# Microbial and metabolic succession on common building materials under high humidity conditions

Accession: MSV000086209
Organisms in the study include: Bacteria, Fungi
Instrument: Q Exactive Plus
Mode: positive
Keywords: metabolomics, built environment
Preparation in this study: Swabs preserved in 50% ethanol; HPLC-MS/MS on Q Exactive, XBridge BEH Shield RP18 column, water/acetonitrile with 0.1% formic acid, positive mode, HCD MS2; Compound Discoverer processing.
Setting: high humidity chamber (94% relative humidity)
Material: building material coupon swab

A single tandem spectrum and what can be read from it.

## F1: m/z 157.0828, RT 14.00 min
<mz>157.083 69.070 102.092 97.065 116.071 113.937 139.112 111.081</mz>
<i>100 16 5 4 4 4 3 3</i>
<assignment>"precursor" "C5H9+" "" "C6H9O+" "" "" "" ""</assignment>
[M+Na]+ of C6H14O3, probably 2-(2-Ethoxyethoxy)ethanol, CCOCCOCCO. Likely class: Organooxygen compounds. This ion alone may not settle the call.
